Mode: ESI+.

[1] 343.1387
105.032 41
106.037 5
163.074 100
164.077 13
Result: Best ion formula, uncertain: C16H23O8+. Observed at 5.9 min.
Peak formulas, by exact mass: 105.032 C7H5O+; 163.074 C10H11O2+
Structure candidates for C16H22O8 [M+H]+, most likely first: O=C(OCCCOC1OC(CO)C(O)C(O)C1O)c1ccccc1 (in silico), p=0.10; something else, p=0.90

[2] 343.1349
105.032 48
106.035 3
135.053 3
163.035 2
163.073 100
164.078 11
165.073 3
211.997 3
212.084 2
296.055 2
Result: Best ion formula, uncertain: C16H23O8+. Observed at 1.7 min.
Peak formulas, by exact mass: 105.032 C7H5O+; 163.073 C10H11O2+
Structure candidates for C16H22O8 [M+H]+, most likely first: O=C(OCCCOC1OC(CO)C(O)C(O)C1O)c1ccccc1 (in silico), p=0.10; something else, p=0.90

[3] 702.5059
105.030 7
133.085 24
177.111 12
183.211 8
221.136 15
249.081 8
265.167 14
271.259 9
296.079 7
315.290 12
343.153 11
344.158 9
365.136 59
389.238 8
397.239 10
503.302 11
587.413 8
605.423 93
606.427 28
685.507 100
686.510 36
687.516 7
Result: Best ion formula, uncertain: C38H73NO8P+. The call may need more than this one scan. Observed at 6.6 min.

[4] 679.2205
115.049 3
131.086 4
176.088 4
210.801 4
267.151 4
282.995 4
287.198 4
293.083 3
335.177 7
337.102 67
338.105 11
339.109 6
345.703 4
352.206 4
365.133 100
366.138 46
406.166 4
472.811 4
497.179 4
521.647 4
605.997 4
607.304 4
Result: Best ion formula, uncertain: C30H40NaO16+. Another ion of the same compound would help confirm this. Observed at 3.2 min.
Peak formulas, by exact mass: 131.086 C10H11+

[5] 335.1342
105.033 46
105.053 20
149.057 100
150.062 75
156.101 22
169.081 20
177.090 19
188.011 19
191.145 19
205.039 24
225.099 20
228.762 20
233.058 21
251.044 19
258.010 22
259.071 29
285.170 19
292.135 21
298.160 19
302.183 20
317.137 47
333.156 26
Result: Best ion formula, uncertain: C14H23O9+. Another ion of the same compound would help confirm this. Observed at 2.4 min.

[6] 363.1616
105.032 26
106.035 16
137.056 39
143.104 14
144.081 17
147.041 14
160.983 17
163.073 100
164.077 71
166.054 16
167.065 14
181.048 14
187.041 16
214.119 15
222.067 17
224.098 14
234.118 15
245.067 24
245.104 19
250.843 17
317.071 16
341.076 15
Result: Best ion formula, uncertain: C20H24FO5+. This scan alone may not settle the call. Some main peaks are unassigned, so the spectrum may be mixed. Observed at 2.9 min.

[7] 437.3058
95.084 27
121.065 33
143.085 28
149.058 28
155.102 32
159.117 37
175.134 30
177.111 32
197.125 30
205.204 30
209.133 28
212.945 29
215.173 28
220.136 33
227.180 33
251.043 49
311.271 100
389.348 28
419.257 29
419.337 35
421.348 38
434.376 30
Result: Best ion formula, uncertain: C29H41O3+. The call may need more than this one scan. Observed at 7.8 min.

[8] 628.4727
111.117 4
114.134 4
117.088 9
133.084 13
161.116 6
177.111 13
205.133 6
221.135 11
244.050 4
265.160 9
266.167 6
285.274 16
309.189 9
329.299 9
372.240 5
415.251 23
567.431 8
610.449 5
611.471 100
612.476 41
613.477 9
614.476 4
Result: Best ion formula, uncertain: C34H66N3O5S+. Observed at 7.3 min.
Peak formulas, by exact mass: 111.117 C8H15+; 161.116 C8H17O3+; 205.133 C12H17N2O+; 285.274 C18H37O2+; 309.189 C18H29O2S+; 329.299 C19H41N2S+; 415.251 C22H39O5S+
Structure candidates for C34H65N3O5S [M+H]+, most likely first: Squalamine, CC(C)C(CCC(C)C1CCC2C3C(O)CC4CC(NCCCNCCCCN)CCC4(C)C3CCC12C)OS(=O)(=O)O, p=0.35; something else, p=0.65

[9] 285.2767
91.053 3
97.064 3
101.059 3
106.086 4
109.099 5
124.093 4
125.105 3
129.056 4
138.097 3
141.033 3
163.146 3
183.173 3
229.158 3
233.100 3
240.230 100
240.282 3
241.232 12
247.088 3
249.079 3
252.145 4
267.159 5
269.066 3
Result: Best ion formula, uncertain: C18H37O2+. This scan alone may not settle the call. Observed at 4.5 min.

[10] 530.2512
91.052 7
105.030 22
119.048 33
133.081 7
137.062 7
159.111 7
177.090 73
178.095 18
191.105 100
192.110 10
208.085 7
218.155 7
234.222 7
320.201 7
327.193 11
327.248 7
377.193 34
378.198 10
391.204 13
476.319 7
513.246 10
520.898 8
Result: Best ion formula, uncertain: C32H36NO6+. Observed at 7.0 min.
Peak formulas, by exact mass: 119.048 C8H7O+; 177.090 C11H13O2+; 191.105 C12H15O2+; 218.155 C14H20NO+; 234.222 C16H28N+; 320.201 C22H26NO+; 327.193 C21H27O3+; 377.193 C21H29O6+; 391.204 C29H27O+

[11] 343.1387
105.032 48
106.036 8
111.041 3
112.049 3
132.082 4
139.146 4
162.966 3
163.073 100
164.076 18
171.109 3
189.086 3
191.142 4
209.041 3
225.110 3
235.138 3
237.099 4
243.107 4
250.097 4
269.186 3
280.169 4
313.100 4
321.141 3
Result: Best ion formula, uncertain: C16H23O8+. Another ion of the same compound would help confirm this. Observed at 4.3 min.
Peak formulas, by exact mass: 105.032 C7H5O+; 163.073 C10H11O2+; 191.142 C13H19O+; 243.107 C8H19O8+

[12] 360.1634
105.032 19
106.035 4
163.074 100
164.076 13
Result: Best ion formula, uncertain: C16H26NO8+. This scan alone may not settle the call. Observed at 0.8 min.
Peak formulas, by exact mass: 105.032 C7H5O+; 163.074 C10H11O2+

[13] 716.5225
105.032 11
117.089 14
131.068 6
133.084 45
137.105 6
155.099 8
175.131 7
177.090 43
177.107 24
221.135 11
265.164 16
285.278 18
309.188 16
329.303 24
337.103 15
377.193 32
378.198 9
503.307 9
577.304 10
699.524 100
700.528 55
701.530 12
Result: Best ion formula, uncertain: C35H74NO13+. Observed at 7.3 min.
Peak formulas, by exact mass: 105.032 C7H5O+; 117.089 C6H13O2+; 131.068 C6H11O3+; 133.084 C6H13O3+; 175.131 C9H19O3+; 177.090 C11H13O2+; 221.135 C10H21O5+; 265.164 C12H25O6+; 285.278 C18H37O2+; 309.188 C14H29O7+; 329.303 C20H41O3+; 377.193 C21H29O6+; 503.307 C22H47O12+
Structure candidates for C35H70O13 [M+NH4]+, most likely first: CCCCCCCCCCCCCCOCCOCCOCCOCCOCCOCCOCCOCCOCCOCCOC(=O)O (in silico), p=0.14; something else, p=0.86

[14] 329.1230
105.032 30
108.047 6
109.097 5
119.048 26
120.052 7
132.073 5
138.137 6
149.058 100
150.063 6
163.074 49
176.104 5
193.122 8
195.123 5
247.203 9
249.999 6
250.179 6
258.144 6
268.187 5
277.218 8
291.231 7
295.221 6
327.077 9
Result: C16H17N4O4+; most likely C16H16N4O4 as [M+H]+. No structure assigned. This scan alone may not settle the call. Observed at 5.7 min.
Peak formulas, by exact mass: 105.032 C7H5O+; 119.048 C8H7O+; 149.058 C9H9O2+; 163.074 C10H11O2+

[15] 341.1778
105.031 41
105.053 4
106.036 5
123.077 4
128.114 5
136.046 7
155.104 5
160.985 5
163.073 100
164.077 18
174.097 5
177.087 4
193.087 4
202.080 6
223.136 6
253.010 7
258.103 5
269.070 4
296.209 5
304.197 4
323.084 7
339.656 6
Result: Best ion formula, uncertain: C21H25O4+. This scan alone may not settle the call. Observed at 4.1 min.
Peak formulas, by exact mass: 105.031 C7H5O+; 105.053 C4H9O3+; 155.104 C9H15O2+; 163.073 C10H11O2+

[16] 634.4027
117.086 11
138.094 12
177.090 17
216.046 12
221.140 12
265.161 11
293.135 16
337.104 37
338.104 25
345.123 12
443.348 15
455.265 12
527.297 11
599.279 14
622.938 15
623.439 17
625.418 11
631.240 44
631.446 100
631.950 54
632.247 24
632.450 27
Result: Best ion formula, uncertain: C32H61NO9P+. This scan alone may not settle the call. Observed at 7.0 min.

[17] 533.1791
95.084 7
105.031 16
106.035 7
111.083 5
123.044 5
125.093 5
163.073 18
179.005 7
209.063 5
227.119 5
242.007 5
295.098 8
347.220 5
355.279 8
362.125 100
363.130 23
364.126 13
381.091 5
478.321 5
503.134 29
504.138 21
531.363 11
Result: Best ion formula, uncertain: C30H29O9+. Another ion of the same compound would help confirm this. Observed at 5.9 min.
Peak formulas, by exact mass: 95.084 C7H11+; 123.044 C7H7O2+; 163.073 C10H11O2+; 209.063 C7H13O7+; 381.091 C21H17O7+; 503.134 C28H23O9+ (C2H6 lost)

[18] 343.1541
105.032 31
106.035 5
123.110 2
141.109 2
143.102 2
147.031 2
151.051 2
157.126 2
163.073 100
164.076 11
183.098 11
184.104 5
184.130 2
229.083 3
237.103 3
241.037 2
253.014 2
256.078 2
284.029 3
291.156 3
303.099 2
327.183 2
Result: Tentatively Di(propylene glycol) dibenzoate, CC(COCC(C)OC(=O)c1ccccc1)OC(=O)c1ccccc1 (C20H22O5, [M+H]+). This scan alone may not settle the call. Observed at 1.3 min.
Peak formulas, by exact mass: 105.032 C7H5O+; 163.073 C10H11O2+; 183.098 C10H15O3+
Structure candidates for C20H22O5 [M+H]+, most likely first: Di(propylene glycol) dibenzoate, CC(COCC(C)OC(=O)c1ccccc1)OC(=O)c1ccccc1, p=0.51; 2-(2-benzoyloxypropoxy)propyl benzoate, CC(COC(=O)c1ccccc1)OCC(C)OC(=O)c1ccccc1, p=0.16; 3-(3-benzoyloxypropoxy)propyl benzoate, O=C(OCCCOCCCOC(=O)c1ccccc1)c1ccccc1, p=0.05; 2-(1-benzoyloxypropan-2-yloxy)propyl benzoate, CC(COC(=O)c1ccccc1)OC(C)COC(=O)c1ccccc1, p=0.05; something else, p=0.23

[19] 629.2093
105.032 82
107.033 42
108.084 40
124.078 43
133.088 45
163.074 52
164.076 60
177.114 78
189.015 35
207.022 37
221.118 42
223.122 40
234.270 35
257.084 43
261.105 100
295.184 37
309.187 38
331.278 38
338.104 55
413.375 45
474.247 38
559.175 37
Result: Best ion formula, uncertain: C26H38NaO16+. Another ion of the same compound would help confirm this. Observed at 7.0 min.

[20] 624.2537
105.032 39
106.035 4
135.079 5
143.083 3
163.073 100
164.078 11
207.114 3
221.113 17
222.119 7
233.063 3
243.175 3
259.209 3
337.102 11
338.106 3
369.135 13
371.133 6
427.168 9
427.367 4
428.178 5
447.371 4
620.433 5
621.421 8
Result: Best ion formula, uncertain: C26H42NO16+. This scan alone may not settle the call. Observed at 7.0 min.
Peak formulas, by exact mass: 105.032 C7H5O+; 135.079 C9H11O+; 163.073 C10H11O2+; 337.102 C20H17O5+; 369.135 C14H25O11+; 371.133 C17H23O9+; 428.178 C16H30NO12+

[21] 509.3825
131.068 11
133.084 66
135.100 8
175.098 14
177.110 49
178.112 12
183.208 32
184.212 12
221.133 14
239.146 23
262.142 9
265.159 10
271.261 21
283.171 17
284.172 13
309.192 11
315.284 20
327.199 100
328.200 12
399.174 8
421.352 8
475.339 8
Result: Best ion formula, uncertain: C30H53O6+. This scan alone may not settle the call. Observed at 6.9 min.
Peak formulas, by exact mass: 131.068 C6H11O3+; 135.100 C6H15O3+; 175.098 C8H15O4+; 183.208 C13H27+; 221.133 C17H17+; 239.146 C10H23O6+; 265.159 C19H21O+; 271.261 C17H35O2+; 315.284 C19H39O3+; 421.352 C23H49O6+ (C7H4 lost); 475.339 C29H47O5+ (CH6O lost)

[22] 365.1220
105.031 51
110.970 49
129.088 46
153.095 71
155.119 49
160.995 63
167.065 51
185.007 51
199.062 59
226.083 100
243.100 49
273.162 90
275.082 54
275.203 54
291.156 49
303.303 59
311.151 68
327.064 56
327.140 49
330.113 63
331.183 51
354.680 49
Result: Best ion formula, uncertain: C16H22NaO8+. Another ion of the same compound would help confirm this. Observed at 5.2 min.

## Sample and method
Source: Homo sapiens
Instrument: maXis
This injection: material: skin swab
Study: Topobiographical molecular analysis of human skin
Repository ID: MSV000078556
